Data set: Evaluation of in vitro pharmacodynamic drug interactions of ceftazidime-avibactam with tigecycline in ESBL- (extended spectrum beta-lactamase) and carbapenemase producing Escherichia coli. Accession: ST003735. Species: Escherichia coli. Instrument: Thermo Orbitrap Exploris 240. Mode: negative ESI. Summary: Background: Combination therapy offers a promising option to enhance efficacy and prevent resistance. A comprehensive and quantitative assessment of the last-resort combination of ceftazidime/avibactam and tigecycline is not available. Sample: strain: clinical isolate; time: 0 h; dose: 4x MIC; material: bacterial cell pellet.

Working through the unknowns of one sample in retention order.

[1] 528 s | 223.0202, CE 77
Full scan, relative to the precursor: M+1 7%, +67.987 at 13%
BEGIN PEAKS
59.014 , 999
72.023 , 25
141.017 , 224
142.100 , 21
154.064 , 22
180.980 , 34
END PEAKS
Reads as salt cluster ion (C6H9O6Na2-).

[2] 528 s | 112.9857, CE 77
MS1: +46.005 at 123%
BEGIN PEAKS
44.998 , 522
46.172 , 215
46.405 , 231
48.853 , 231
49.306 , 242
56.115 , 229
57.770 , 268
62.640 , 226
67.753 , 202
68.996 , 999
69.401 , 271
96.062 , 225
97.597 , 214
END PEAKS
[M-H]- of C2HF3O2; best candidate, uncertain: Trifluoroacetic acid, O=C(O)C(F)(F)F. Much of the strong signal is not assigned to this ion.

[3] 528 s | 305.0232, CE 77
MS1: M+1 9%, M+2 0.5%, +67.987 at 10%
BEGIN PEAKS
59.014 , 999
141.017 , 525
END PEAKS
Reads as salt cluster ion (C8H12O8Na3-).

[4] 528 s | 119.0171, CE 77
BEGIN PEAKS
59.014 , 51 <C2H3O2- (C2H4S lost)>
59.967 , 119
60.975 , 148 <CHOS- (C3H6O lost)>
76.970 , 622 <CHO2S- (C3H6 lost)>
83.917 , 25
94.980 , 34
101.007 , 75 <C4H5OS- (H2O lost)>
119.017 , 999 <C4H7O2S- (precursor)>
END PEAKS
Best ion formula, uncertain: C4H7O2S-. Likely class: Sulfonyls. The spectrum may be mixed.

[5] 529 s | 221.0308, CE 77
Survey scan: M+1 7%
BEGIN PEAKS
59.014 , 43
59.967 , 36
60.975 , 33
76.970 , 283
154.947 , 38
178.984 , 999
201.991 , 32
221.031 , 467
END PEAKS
Reads as inorganic or metal-containing ion.

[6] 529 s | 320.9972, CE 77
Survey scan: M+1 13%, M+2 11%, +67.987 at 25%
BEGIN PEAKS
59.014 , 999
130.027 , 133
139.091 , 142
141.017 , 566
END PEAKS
Reads as salt cluster ion (C8H12O8Na2K-). This scan alone may not settle the call.

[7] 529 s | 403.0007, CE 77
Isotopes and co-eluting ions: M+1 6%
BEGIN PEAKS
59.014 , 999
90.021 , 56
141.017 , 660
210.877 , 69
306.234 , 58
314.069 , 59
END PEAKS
Reads as salt cluster ion (C10H15O10Na3K-). This scan alone may not settle the call.

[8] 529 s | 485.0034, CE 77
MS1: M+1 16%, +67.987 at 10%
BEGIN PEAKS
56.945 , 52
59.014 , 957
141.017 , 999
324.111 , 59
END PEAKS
Reads as salt cluster ion (C12H18O12Na4K-).

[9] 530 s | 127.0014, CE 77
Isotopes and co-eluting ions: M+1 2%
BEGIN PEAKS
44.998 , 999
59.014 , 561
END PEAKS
Reads as salt cluster ion (C3H4O4Na-).

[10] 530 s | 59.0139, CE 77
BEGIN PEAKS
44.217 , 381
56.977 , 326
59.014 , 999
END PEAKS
The ion is C2H3O2-. This scan alone may not settle the call.

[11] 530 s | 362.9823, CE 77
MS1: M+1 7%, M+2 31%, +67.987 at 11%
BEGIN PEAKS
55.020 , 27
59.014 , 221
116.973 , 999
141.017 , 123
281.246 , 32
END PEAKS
Reads as salt cluster ion (C8H12O8ClNa4-).

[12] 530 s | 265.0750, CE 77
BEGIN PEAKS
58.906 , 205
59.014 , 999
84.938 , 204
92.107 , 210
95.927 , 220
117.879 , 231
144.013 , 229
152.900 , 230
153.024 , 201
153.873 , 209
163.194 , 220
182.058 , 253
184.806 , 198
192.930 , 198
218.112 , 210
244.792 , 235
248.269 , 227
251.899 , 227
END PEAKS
The ion is C10H17O6S-. This scan alone may not settle the call. Much of the strong signal is not assigned to this ion.

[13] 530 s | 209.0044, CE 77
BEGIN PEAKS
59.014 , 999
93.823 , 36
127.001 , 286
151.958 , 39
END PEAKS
Reads as salt cluster ion (C5H7O6Na2-). This scan alone may not settle the call.

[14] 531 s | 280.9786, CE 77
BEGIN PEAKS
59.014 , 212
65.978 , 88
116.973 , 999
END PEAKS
Reads as salt cluster ion (C6H9O6ClNa3-). This scan alone may not settle the call.

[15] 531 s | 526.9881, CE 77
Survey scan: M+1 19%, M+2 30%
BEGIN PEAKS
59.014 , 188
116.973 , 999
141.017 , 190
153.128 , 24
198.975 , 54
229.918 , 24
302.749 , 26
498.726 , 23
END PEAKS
Reads as inorganic or metal-containing ion.

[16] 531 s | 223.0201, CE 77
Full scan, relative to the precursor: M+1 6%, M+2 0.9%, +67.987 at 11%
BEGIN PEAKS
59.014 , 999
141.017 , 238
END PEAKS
Reads as salt cluster ion (C6H9O6Na2-).

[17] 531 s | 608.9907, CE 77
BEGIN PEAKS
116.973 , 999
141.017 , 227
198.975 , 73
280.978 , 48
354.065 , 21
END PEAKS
Reads as inorganic or metal-containing ion.

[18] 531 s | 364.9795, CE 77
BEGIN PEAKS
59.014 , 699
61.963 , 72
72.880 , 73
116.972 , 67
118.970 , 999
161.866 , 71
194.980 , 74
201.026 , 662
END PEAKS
Candidate ion formulas, none certain: C6H11N2O12P2- 0.19. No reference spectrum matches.

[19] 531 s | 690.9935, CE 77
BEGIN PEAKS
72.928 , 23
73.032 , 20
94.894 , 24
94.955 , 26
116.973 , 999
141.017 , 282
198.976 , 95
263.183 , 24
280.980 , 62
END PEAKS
Reads as inorganic or metal-containing ion.

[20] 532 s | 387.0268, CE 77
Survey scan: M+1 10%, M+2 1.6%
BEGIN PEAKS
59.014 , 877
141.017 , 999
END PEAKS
Reads as salt cluster ion (C10H15O10Na4-).

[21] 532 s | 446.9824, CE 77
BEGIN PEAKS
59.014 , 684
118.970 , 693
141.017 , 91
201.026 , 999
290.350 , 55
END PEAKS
Candidate ion formulas, none certain: C11H12O17P- 0.36. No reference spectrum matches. The spectrum may be mixed.

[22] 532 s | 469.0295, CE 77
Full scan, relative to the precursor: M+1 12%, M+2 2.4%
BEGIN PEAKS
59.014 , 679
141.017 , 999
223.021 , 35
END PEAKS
Reads as salt cluster ion (C12H18O12Na5-).

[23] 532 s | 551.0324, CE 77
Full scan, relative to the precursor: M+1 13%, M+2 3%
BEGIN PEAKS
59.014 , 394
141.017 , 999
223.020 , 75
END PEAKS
Reads as salt cluster ion (C14H21O14Na6-).

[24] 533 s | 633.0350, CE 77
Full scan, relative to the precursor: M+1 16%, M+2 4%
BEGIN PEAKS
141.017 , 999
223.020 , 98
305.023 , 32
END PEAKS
Reads as salt cluster ion (C16H24O16Na7-).

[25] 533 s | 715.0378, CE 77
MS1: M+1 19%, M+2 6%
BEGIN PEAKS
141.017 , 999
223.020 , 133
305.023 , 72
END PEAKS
Reads as salt cluster ion (C18H27O18Na8-).
